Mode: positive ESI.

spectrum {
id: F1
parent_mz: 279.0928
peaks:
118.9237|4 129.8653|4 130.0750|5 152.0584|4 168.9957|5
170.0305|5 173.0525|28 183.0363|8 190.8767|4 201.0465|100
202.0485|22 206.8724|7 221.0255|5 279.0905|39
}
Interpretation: Likely formula C18H15OP ([M+H]+, ion C18H16OP+). Likely class: Benzene and substituted derivatives. This scan alone may not settle the call. Retention 17.0 min. CE 15.
Chance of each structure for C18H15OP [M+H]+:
  Triphenylphosphine oxide, O=P(c1ccccc1)(c1ccccc1)c1ccccc1 (10%)
  not listed (90%)
Fragment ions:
  201.0465 C12H10OP+ (C6H6 lost)

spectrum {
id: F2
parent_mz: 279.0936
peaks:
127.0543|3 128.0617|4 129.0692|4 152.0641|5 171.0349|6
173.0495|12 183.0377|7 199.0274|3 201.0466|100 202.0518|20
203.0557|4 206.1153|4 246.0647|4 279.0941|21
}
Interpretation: Likely Triphenylphosphine oxide, O=P(c1ccccc1)(c1ccccc1)c1ccccc1 (C18H15OP, [M+H]+). Likely class: Benzene and substituted derivatives. This scan alone may not settle the call. Retention 16.5 min. CE 15.
Chance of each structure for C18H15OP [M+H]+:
  Triphenylphosphine oxide, O=P(c1ccccc1)(c1ccccc1)c1ccccc1 (78%)
  not listed (22%)
Fragment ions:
  279.0941 C18H16OP+ precursor
  201.0466 C12H10OP+ (*P(=O)(c1ccccc1)c1ccccc1)

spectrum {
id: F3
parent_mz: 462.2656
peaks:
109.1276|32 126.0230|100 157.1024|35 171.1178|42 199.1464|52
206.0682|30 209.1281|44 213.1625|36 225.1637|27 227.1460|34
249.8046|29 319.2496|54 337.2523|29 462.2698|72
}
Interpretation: Best ion formula, uncertain: C26H40NO4S+. This scan alone may not settle the call. Retention 16.5 min. CE 15.

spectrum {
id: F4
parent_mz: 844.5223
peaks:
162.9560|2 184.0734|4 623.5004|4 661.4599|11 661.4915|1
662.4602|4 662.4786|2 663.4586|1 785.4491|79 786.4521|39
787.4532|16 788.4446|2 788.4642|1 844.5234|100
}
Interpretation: Composition C46H80KNO8P+; not identified further. This ion alone may not settle the call. Retention 13.7 min. CE 15.

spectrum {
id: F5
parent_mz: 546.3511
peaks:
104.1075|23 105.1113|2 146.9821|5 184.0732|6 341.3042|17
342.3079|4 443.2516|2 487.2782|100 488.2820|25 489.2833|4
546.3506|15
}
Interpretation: Composition C26H54NNaO7P+; not identified further. This ion alone may not settle the call. Retention 13.8 min. CE 15.

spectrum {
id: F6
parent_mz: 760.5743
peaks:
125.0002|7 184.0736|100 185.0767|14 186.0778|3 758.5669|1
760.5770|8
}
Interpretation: A weak lead: PC 34:2, C42H80NO8P, [M+H]+. The selected precursor is its M+2 isotope peak. Retention 13.9 min. CE 15.

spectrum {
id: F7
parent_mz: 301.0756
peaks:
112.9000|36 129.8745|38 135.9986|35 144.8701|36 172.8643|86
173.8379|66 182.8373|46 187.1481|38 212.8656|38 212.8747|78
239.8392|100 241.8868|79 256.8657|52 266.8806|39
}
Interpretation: Best ion formula, uncertain: C18H15NaOP+. This ion alone may not settle the call. Some main peaks are unassigned, so the spectrum may be mixed. Retention 16.7 min. CE 15.

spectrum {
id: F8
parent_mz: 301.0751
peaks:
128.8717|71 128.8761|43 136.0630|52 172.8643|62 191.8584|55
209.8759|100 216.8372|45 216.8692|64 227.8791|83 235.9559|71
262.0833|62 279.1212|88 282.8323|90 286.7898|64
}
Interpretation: Composition C18H15NaOP+; not identified further. This ion alone may not settle the call. Some main peaks are unassigned, so the spectrum may be mixed. Retention 17.0 min. CE 15.

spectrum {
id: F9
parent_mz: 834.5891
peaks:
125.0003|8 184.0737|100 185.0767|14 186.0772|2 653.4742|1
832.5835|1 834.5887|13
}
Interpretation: Likely the lipid PC 40:7 (C48H82NO8P, [M+H]+). The selected precursor is its M+2 isotope peak. Retention 14.2 min. CE 15.

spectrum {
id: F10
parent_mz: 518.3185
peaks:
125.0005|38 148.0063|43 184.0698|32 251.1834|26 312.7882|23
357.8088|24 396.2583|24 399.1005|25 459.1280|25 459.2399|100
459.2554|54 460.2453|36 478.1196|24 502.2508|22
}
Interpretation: Best ion formula, uncertain: C24H50NNaO7P+. This scan alone may not settle the call. Some main peaks are unassigned, so the spectrum may be mixed. The spectrum may be mixed. Retention 16.7 min. CE 15.

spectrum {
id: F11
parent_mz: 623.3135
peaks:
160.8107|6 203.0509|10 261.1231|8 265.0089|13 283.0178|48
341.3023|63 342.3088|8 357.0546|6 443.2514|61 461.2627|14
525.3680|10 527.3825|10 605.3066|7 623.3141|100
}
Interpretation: Precursor loses H2O to 605.3066, C6H10O5 to 461.2627, C6H12O6 to 443.2514. Retention 15.8 min. CE 15.

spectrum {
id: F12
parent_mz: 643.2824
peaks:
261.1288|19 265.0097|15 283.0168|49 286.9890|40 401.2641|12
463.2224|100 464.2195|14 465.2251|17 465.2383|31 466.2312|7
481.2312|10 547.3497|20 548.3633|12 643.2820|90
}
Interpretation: Precursor loses C6H10O5 to 481.2312, C6H12O6 to 463.2224. Retention 15.8 min. CE 15.

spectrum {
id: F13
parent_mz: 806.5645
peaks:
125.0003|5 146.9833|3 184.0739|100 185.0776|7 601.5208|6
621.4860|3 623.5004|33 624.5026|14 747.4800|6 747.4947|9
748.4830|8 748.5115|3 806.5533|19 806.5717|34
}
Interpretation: Likely formula C46H80NO8P ([M+H]+, ion C46H81NO8P+). Likely class: Glycerophospholipids. Retention 15.8 min. CE 15.
Fragment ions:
  806.5717 C46H81NO8P+ precursor
  747.4947 C43H72O8P+ (C3H9N lost)
  623.5004 C34H72O7P+
  601.5208 C39H69O4+
  184.0739 C5H15NO4P+
  125.0003 C2H6O4P+

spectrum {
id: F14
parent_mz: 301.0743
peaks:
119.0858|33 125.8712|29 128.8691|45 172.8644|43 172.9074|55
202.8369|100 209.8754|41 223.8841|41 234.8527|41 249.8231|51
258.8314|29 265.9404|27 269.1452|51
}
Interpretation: Composition C18H15NaOP+; not identified further. This ion alone may not settle the call. Some main peaks are unassigned, so the spectrum may be mixed. Retention 17.2 min. CE 15.

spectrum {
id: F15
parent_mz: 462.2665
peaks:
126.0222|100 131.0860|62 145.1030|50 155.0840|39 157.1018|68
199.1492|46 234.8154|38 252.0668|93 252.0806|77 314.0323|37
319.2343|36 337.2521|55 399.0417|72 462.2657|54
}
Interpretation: Fragments with one fitting formula: 157.1018 C12H13+, 131.0860 C10H11+. Formula candidates: C26H40NO4S+ 0.20. Retention 16.8 min. CE 15.

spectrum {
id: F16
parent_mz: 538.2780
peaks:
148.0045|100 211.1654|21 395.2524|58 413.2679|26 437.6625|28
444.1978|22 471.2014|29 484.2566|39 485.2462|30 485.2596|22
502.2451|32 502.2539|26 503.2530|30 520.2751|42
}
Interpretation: Composition C26H45NNaO7S+; not identified further. This scan alone may not settle the call. Retention 17.2 min. CE 15.

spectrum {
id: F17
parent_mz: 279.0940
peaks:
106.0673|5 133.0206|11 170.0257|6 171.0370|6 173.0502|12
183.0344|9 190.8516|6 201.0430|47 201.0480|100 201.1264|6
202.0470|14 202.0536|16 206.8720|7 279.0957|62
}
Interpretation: Composition C18H16OP+; not identified further. This scan alone may not settle the call. Retention 17.3 min. CE 15.

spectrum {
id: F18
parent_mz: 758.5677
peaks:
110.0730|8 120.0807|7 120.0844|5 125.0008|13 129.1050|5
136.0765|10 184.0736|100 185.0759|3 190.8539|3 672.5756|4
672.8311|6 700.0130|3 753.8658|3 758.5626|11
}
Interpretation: Likely formula C42H80NO8P ([M+H]+, ion C42H81NO8P+). Likely class: Glycerophospholipids. The spectrum may be mixed. Retention 16.0 min. CE 15.
Fragment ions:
  184.0736 C5H15NO4P+
  136.0765 C8H10NO+
  125.0008 C2H6O4P+
  120.0807 C8H10N+

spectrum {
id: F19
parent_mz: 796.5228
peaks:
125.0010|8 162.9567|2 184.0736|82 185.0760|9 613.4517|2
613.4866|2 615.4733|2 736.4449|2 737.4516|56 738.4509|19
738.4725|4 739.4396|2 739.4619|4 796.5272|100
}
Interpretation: A weak lead: PC 34:2, C42H80NO8P, [M+K]+. This ion alone may not settle the call. Retention 13.5 min. CE 15.
Fragment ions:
  796.5272 C42H80KNO8P+ precursor
  738.4509 C38H70KNO8P+ (C4H10 lost)
  737.4516 C39H71KO8P+ (C3H9N lost)

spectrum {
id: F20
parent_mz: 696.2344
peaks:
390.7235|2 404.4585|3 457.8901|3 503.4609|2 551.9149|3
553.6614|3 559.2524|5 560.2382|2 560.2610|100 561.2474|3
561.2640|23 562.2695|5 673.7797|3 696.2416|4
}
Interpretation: Formula candidates: C41H37F3NO4S+ 0.09; C44H36F2NO3S+ 0.09. Retention 16.5 min. CE 15.

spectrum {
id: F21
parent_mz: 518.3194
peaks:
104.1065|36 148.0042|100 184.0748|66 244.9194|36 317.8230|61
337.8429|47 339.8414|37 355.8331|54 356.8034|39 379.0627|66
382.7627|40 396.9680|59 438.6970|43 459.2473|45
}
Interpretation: Best ion formula, uncertain: C24H50NNaO7P+. This ion alone may not settle the call. Some main peaks are unassigned, so the spectrum may be mixed. The spectrum may be mixed. Retention 17.0 min. CE 15.

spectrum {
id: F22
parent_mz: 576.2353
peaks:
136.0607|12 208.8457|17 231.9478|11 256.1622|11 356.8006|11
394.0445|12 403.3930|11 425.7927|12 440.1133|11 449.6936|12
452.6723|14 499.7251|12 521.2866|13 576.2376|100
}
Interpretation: Best ion formula, uncertain: C26H44KNNaO7S+. This ion alone may not settle the call. Retention 16.9 min. CE 15.

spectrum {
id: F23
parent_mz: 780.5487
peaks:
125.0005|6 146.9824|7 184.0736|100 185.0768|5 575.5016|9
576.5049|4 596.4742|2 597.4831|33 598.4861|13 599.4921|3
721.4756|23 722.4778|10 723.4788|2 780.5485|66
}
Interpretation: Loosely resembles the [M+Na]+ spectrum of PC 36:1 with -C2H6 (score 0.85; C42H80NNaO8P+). Retention 14.3 min. CE 15.

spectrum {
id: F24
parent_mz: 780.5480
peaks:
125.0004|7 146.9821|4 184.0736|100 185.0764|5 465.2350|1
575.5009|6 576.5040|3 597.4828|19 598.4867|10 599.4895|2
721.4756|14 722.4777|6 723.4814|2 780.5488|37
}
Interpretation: Best ion formula, uncertain: C42H80NNaO8P+. Likely class: Glycerophospholipids. Retention 14.0 min. CE 15.
Fragment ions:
  780.5488 C42H80NNaO8P+ precursor
  575.5009 C35H68NaO4+
  146.9821 C2H5NaO4P+

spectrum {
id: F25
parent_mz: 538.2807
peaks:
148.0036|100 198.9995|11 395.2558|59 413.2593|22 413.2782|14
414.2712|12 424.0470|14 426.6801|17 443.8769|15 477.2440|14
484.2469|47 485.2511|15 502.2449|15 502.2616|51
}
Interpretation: [M+Na]+ of C26H45NO7S; a weak lead is Taurocholic acid, CC(CCC(=O)NCCS(=O)(=O)O)C1CCC2C3C(O)CC4CC(O)CCC4(C)C3CC(O)C12C or something close to it. Likely class: Steroids and steroid derivatives. Retention 16.9 min. CE 15.
Fragment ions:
  413.2782 C22H39NO6+•
  413.2593 C19H41O7S+

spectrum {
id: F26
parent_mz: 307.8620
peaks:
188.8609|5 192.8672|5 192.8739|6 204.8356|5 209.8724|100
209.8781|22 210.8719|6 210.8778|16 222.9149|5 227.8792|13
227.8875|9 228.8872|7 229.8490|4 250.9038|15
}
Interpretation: Likely inorganic or metal-containing ion. This scan alone may not settle the call. The spectrum may be mixed. Retention 17.1 min. CE 15.

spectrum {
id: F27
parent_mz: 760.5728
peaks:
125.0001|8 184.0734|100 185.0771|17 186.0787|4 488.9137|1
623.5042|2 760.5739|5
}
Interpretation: A weak lead: PC 34:2, C42H80NO8P, [M+H]+. The selected precursor is its M+2 isotope peak. Retention 15.8 min. CE 15.

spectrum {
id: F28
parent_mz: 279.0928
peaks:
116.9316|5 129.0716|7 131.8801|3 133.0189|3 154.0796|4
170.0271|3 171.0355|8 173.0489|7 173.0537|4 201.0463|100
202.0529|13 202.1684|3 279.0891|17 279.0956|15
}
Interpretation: Tentatively Triphenylphosphine oxide, O=P(c1ccccc1)(c1ccccc1)c1ccccc1 (C18H15OP, [M+H]+). Likely class: Benzene and substituted derivatives. This scan alone may not settle the call. Retention 16.7 min. CE 15.
Chance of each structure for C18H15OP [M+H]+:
  Triphenylphosphine oxide, O=P(c1ccccc1)(c1ccccc1)c1ccccc1 (58%)
  not listed (42%)
Fragment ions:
  279.0956 C18H16OP+ precursor
  201.0463 C12H10OP+ (C6H6 lost)

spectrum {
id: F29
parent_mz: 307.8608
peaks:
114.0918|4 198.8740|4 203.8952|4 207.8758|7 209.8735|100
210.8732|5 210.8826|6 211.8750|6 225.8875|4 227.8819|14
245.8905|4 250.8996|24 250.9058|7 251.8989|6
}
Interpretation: Likely inorganic or metal-containing ion. This scan alone may not settle the call. Retention 16.9 min. CE 15.

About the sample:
Acquired on: Waters SYNAPT G2-S
